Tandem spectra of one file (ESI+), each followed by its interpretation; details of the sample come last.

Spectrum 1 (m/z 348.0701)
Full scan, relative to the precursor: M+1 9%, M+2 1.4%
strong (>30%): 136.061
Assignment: Tentatively adenosine 5'-monophosphate, Nc1ncnc2c1ncn2C1OC(COP(=O)(O)O)C(O)C1O or a related isomer (C10H14N5O7P, [M+H]+). Confidence 0.64. RT 455 s.
Chance of each structure for C10H14N5O7P [M+H]+: adenosine 5'-monophosphate, Nc1ncnc2c1ncn2C1OC(COP(=O)(O)O)C(O)C1O (48%) | none of these (52%)

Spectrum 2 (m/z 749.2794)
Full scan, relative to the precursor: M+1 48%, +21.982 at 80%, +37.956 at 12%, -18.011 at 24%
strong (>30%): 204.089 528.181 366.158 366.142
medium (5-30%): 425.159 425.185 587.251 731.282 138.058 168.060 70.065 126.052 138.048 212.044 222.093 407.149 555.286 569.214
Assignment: Best ion formula, uncertain: C28H49N2O21+. This scan alone may not settle the call. Confidence 0.73. RT 456 s.
Chance of each structure for C28H48N2O21 [M+H]+: CC(=O)NC1C(OC2C(O)OC(CO)C(O)C2O)OC(CO)C(OC2OC(CO)C(O)C(OC3OC(CO)C(O)C(O)C3O)C2NC(C)=O)C1O (9%) | CC(=O)NC1C(O)OC(CO)C(OC2OC(CO)C(OC3OC(CO)C(OC4OC(CO)C(O)C(O)C4NC(C)=O)C(O)C3O)C(O)C2O)C1O (5%) | beta-Galp-(1->3)-[beta-Galp-(1->4)-GlcpNAc-(1->6)]-GalpNAc, CC(=O)NC1C(OCC2OC(O)C(NC(C)=O)C(OC3OC(CO)C(O)C(O)C3O)C2O)OC(CO)C(OC2OC(CO)C(O)C(O)C2O)C1O (4%) | beta-Galp-(1->4)-GlcpNAc-(1->3)-Galp-(1->3)-GlcpNAc, CC(=O)NC1C(OC2C(O)C(CO)OC(OC3C(O)C(CO)OC(O)C3NC(C)=O)C2O)OC(CO)C(OC2OC(CO)C(O)C(O)C2O)C1O (3%) | CC(=O)NC1C(OC2C(CO)OC(OC3C(O)C(CO)OC(OC4C(CO)OC(O)C(O)C4O)C3NC(C)=O)C(O)C2O)OC(CO)C(O)C1O (3%) | none of these (76%)
Peak formulas, by exact mass: 569.214 = C22H37N2O15+ | 425.159 = C12H29N2O14+ | 222.093 = C15H12NO+ | 70.065 = C4H8N+

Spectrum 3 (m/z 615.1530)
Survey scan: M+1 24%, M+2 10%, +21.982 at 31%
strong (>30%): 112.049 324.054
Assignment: Ion formula C20H32N4O16P+; adduct and structure open. This scan alone may not settle the call. RT 450 s.

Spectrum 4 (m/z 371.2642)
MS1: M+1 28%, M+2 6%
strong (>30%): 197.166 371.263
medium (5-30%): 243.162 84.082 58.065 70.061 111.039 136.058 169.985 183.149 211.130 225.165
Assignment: Fragments with one fitting formula: 84.082 C5H10N+, 58.065 C3H8N+. Often a marker: 84.082 (lysine or pipecolate immonium); isomers are possible. Formula candidates: C18H35N4O4+, score 0.49. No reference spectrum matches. RT 456 s.

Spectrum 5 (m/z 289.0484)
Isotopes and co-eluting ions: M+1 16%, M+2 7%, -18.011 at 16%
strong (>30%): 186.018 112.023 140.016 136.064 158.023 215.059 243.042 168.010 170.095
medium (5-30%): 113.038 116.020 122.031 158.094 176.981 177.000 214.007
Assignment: Ion C10H13N2O6S+, likely [M+H]+ of C10H12N2O6S; structure open. Class: Carboxylic acids and derivatives. Confidence 0.84. RT 453 s.
Peak formulas, by exact mass: 243.042 = C9H11N2O4S+ loss of CH2O2 | 177.000 = C9H5O2S+ | 168.010 = C7H6NO2S+ | 140.016 = C6H6NOS+ | 113.038 = C9H5+ | 112.023 = CH6NO5+

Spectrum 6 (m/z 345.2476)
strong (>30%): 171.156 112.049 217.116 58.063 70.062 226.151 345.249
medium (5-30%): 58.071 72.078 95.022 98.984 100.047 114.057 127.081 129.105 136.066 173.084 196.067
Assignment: Best ion formula, uncertain: C16H33N4O4+. This spectrum alone may not be enough to confirm it. Much of the strong signal is not assigned to this ion. The spectrum may be mixed. RT 450 s.

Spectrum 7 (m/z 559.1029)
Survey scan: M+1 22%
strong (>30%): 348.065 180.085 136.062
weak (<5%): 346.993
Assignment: Formula candidates: C18H25N4NaO13P+, score 0.20. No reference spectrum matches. RT 455 s.

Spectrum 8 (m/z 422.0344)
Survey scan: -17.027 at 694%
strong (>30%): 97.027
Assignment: [M+NH4]+ of C9H14N2O12P2, probably Uridine 5'-diphosphate, O=c1ccn(C2OC(COP(=O)(O)OP(=O)(O)O)C(O)C2O)c(=O)[nH]1. Confidence 0.88. RT 453 s.
Chance of each structure for C9H14N2O12P2 [M+NH4]+: Uridine 5'-diphosphate, O=c1ccn(C2OC(COP(=O)(O)OP(=O)(O)O)C(O)C2O)c(=O)[nH]1 (88%) | none of these (12%)

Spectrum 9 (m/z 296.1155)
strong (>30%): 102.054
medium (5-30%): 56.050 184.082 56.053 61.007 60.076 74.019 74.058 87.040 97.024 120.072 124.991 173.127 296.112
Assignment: Best ion formula, uncertain: C11H22NO6S+. Confidence 0.51. RT 450 s.
Peak formulas, by exact mass: 296.112 = precursor | 184.082 = C5H14NO6+ | 124.991 = C2H5O4S+ | 102.054 = C4H8NO2+ | 56.050 = C3H6N+

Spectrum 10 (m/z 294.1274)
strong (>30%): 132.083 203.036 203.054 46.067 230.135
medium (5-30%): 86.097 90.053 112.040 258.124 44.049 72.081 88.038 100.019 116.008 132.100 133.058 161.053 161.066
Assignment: Fragments with one fitting formula: 112.040 C5H6NO2+, 90.053 C3H8NO2+, 88.038 C3H6NO2+, 86.097 C5H12N+, 72.081 C4H10N+, 44.049 C2H6N+. Often a marker: 86.097 (leucine or isoleucine immonium); isomers are possible. No confident formula. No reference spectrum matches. The spectrum may be mixed. RT 456 s.

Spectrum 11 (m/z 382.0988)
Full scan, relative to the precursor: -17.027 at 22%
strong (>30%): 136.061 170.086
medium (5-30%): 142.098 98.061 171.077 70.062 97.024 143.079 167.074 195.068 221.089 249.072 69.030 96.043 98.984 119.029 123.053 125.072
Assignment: Fragments with one fitting formula: 98.061 C5H8NO+. No confident formula. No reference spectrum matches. RT 453 s.

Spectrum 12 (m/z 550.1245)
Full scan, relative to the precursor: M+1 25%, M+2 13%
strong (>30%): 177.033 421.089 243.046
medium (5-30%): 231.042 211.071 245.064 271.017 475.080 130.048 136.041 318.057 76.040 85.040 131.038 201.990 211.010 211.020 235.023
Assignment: Fragments with one fitting formula: 85.040 C3H5N2O+, 76.040 C2H6NO2+. No confident formula. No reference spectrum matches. RT 455 s.

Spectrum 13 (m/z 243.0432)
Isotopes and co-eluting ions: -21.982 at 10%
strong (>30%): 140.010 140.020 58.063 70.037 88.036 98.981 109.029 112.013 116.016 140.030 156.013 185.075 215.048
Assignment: Ion formula C9H11N2O4S+; adduct and structure open. May be an in-source fragment. Much of the strong signal is not assigned to this ion. RT 453 s.

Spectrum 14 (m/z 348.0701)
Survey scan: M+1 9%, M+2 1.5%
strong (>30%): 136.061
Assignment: Tentatively adenosine 5'-monophosphate, Nc1ncnc2c1ncn2C1OC(COP(=O)(O)O)C(O)C1O or a related isomer (C10H14N5O7P, [M+H]+). Confidence 0.64. RT 450 s.
Chance of each structure for C10H14N5O7P [M+H]+: adenosine 5'-monophosphate, Nc1ncnc2c1ncn2C1OC(COP(=O)(O)O)C(O)C1O (48%) | none of these (52%)

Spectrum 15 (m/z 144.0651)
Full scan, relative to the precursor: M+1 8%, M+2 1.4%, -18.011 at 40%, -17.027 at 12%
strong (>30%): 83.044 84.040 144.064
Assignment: Best ion formula, uncertain: C6H10NO3+. This scan alone may not settle the call. Much of the strong signal is not assigned to this ion. RT 454 s.

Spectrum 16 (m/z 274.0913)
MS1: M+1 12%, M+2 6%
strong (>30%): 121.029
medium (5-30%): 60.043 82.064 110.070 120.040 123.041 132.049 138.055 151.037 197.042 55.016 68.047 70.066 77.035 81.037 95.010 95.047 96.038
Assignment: Best ion formula, uncertain: C11H16NO7+. Much of the strong signal is not assigned to this ion. RT 450 s.

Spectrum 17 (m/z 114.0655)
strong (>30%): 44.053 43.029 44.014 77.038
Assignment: Best ion formula, uncertain: C4H8N3O+. May be an in-source fragment. Much of the strong signal is not assigned to this ion. RT 455 s.

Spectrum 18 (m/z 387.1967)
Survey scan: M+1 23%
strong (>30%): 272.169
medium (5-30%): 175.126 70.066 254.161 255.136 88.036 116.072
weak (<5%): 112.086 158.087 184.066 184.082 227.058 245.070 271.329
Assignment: Tentatively aspartylprolylarginine, NC(N)=NCCCC(NC(=O)C1CCCN1C(=O)C(N)CC(=O)O)C(=O)O or a related isomer (C15H26N6O6, [M+H]+). Class: Polypeptides. Confidence 0.51. RT 447 s.
Chance of each structure for C15H26N6O6 [M+H]+: aspartylprolylarginine, NC(N)=NCCCC(NC(=O)C1CCCN1C(=O)C(N)CC(=O)O)C(=O)O (51%) | none of these (49%)
Peak formulas, by exact mass: 272.169 = C11H22N5O3+ | 255.136 = C13H15N6+ | 116.072 = C5H10NO2+ | 112.086 = C5H10N3+ | 70.066 = C4H8N+

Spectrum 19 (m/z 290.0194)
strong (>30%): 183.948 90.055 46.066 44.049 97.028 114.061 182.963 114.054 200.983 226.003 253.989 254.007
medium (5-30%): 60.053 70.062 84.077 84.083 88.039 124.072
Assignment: Precursor loses CH2O2 + H2O to 226.003. Fragments with one fitting formula: 90.055 C3H8NO2+, 88.039 C3H6NO2+, 46.066 C2H8N+, 44.049 C2H6N+. No confident formula. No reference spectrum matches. RT 455 s.

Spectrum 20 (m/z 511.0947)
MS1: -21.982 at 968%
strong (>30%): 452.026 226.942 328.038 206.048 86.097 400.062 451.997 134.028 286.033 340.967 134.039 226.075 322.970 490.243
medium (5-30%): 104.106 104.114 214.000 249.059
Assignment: Best ion formula, uncertain: C14H26N4NaO11P2+. Confidence 0.88. RT 446 s.
Peak formulas, by exact mass: 86.097 = C5H12N+

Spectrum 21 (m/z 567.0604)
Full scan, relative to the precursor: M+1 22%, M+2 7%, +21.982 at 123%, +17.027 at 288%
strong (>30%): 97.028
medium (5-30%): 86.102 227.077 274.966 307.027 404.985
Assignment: Tentatively Uridine diphosphate glucose, O=c1nc(O)ccn1C1OC(COP(=O)(O)OP(=O)(O)OC2OC(CO)C(O)C(O)C2O)C(O)C1O or a related isomer (C15H24N2O17P2, [M+H]+). Class: Pyrimidine nucleotides. Confidence 0.56. RT 453 s.
Chance of each structure for C15H24N2O17P2 [M+H]+: Uridine diphosphate glucose, O=c1nc(O)ccn1C1OC(COP(=O)(O)OP(=O)(O)OC2OC(CO)C(O)C(O)C2O)C(O)C1O (56%) | O=c1ccn(C2OC(COP(=O)(O)OP(=O)(O)OC3OC(C(O)CO)C(O)C3O)C(O)C2O)c(=O)[nH]1 (7%) | O=c1ccn(C2OC(COP(=O)(O)OP(=O)(O)OC3C(O)C(O)C(O)C(O)C3O)C(O)C2O)c(=O)[nH]1 (3%) | none of these (34%)
Peak formulas, by exact mass: 97.028 = C5H5O2+

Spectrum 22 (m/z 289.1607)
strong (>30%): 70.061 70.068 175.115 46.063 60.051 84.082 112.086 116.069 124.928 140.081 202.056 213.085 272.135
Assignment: Ion formula C10H21N6O4+; adduct and structure open. This scan alone may not settle the call. RT 448 s.

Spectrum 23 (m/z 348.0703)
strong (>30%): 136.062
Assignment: Tentatively adenosine 5'-monophosphate, Nc1ncnc2c1ncn2C1OC(COP(=O)(O)O)C(O)C1O or a related isomer (C10H14N5O7P, [M+H]+). Confidence 0.61. RT 453 s.
Chance of each structure for C10H14N5O7P [M+H]+: adenosine 5'-monophosphate, Nc1ncnc2c1ncn2C1OC(COP(=O)(O)O)C(O)C1O (48%) | none of these (52%)

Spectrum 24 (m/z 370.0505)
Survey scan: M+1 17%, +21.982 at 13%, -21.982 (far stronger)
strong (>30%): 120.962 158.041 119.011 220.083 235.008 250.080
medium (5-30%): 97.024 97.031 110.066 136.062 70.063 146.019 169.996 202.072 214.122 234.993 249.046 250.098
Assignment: [M+Na]+ of C10H14N5O7P; best candidate, uncertain: adenosine 5'-monophosphate, Nc1ncnc2c1ncn2C1OC(COP(=O)(O)O)C(O)C1O. RT 448 s.

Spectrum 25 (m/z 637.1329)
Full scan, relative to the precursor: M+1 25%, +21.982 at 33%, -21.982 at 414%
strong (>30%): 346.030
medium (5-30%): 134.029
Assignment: [M+Na]+ of C20H31N4O16P; best candidate, uncertain: CMP-N-acetyl-beta-neuraminate, CC(=O)NC1C(O)CC(OP(=O)(O)OCC2OC(n3ccc(N)nc3=O)C(O)C2O)(C(=O)O)OC1C(O)C(O)CO. This ion alone may not settle the call. Confidence 0.59. RT 451 s.

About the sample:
Sample origin: Homo sapiens
Mass spectrometer: ABI Sciex 6600 TripleTOF
This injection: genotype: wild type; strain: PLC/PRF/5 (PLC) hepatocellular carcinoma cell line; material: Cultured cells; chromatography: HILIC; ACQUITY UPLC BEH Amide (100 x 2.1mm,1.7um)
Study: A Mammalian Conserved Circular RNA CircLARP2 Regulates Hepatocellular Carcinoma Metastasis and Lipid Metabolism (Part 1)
